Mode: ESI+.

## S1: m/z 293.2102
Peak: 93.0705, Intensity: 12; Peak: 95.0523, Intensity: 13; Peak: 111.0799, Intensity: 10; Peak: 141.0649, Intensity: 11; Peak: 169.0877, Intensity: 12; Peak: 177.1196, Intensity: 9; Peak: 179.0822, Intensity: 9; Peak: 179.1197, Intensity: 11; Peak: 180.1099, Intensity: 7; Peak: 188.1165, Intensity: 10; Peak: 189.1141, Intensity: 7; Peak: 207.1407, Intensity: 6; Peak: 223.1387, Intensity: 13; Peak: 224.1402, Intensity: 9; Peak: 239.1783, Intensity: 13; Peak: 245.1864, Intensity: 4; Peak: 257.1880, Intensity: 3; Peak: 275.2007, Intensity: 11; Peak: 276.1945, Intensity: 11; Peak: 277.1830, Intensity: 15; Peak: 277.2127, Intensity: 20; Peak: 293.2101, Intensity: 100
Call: Best ion formula, uncertain: C18H29O3+. This scan alone may not settle the call. tR 8.6 min.

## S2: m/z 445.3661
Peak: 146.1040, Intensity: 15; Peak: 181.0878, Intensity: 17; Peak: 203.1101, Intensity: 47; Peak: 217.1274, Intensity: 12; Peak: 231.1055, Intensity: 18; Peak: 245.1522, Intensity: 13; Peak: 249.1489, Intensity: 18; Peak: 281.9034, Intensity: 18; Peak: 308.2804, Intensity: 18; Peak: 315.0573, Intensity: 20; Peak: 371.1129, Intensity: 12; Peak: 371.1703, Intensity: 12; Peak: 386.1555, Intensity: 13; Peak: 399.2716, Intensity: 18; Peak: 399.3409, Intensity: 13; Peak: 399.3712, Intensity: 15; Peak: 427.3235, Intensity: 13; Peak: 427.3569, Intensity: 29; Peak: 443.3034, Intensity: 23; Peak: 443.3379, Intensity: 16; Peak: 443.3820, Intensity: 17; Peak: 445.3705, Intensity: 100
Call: Best ion formula, uncertain: C29H49O3+. Much of the strong signal is not assigned to this ion. tR 8.6 min.

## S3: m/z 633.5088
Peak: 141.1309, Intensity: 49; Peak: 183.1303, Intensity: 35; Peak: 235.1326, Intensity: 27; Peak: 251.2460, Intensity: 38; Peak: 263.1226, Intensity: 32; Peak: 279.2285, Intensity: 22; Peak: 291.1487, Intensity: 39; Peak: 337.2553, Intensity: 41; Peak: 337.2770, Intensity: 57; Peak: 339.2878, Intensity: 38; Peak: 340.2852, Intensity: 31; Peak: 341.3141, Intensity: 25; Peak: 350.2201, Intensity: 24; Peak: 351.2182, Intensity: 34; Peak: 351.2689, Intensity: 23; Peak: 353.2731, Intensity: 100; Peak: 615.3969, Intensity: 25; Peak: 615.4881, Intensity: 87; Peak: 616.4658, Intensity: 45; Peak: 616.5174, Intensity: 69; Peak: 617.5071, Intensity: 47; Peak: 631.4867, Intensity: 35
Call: Ion formula C39H69O6+; adduct and structure open. This scan alone may not settle the call. Much of the strong signal is not assigned to this ion. tR 8.5 min.

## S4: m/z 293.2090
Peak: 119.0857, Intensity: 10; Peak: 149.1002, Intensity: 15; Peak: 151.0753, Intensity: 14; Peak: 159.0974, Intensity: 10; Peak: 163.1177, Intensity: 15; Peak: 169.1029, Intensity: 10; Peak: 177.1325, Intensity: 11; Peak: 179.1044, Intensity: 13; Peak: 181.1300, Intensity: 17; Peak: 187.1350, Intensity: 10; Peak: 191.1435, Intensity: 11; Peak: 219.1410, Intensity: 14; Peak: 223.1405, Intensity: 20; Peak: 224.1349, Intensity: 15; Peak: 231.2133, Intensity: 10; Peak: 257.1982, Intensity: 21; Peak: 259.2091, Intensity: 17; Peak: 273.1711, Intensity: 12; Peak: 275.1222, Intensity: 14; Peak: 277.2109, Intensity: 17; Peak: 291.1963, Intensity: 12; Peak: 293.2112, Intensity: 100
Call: Best ion formula, uncertain: C18H29O3+. This scan alone may not settle the call. Much of the strong signal is not assigned to this ion. tR 8.6 min.

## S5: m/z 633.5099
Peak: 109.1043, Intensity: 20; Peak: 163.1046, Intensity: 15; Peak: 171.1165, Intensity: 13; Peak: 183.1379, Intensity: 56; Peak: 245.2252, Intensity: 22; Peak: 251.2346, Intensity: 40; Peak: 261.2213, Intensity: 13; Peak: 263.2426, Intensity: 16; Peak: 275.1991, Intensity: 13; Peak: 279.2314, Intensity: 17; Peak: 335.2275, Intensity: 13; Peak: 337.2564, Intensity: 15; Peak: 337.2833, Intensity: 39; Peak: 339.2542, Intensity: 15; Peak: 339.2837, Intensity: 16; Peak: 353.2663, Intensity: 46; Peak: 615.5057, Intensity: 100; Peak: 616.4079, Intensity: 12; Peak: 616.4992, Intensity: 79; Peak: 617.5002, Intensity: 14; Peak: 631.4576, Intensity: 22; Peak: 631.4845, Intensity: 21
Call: Best ion formula, uncertain: C39H69O6+. This scan alone may not settle the call. tR 8.6 min.

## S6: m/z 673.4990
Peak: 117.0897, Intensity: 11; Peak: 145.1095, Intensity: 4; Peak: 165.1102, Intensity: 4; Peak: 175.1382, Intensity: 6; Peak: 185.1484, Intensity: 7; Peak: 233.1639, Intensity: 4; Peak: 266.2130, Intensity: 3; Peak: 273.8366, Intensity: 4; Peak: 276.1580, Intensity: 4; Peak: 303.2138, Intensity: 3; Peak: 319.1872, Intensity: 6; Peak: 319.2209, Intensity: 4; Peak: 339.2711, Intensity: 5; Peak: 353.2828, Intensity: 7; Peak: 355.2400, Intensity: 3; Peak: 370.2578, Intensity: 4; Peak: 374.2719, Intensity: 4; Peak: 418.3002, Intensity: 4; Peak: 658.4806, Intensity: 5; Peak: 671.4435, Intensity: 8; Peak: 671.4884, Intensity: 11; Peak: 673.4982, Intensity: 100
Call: Best ion formula, uncertain: C39H70NaO7+. This spectrum alone may not be enough to confirm it. tR 8.6 min.

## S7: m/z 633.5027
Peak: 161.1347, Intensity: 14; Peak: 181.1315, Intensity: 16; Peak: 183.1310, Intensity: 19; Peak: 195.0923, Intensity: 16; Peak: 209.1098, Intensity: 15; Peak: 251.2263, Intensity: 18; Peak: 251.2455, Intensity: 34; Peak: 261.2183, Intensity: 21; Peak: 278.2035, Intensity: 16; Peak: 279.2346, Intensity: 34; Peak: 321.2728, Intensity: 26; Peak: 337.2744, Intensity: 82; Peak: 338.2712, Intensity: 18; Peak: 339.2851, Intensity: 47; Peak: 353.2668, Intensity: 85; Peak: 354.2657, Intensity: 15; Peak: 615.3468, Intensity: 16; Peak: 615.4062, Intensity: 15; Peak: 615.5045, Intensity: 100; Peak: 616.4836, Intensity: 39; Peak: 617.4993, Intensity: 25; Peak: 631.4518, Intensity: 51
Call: Best ion formula, uncertain: C34H69N2O8+. tR 8.6 min.

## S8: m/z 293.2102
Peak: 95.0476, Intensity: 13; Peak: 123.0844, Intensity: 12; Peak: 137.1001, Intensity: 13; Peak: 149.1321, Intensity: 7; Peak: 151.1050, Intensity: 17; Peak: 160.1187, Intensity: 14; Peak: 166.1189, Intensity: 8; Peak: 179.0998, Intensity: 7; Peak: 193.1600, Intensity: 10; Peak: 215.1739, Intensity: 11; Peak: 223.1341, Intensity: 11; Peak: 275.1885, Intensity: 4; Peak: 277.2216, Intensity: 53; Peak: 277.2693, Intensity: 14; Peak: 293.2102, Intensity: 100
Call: Best ion formula, uncertain: C18H29O3+. This scan alone may not settle the call. tR 8.6 min.

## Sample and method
Organism: Homo sapiens
Mass spectrometer: maXis
Method: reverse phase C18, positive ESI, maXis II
Treatment: decomposition of donor body outdoors
Clinical group: deceased
Material: skin swab
Extract: 80% methanol
Dataset: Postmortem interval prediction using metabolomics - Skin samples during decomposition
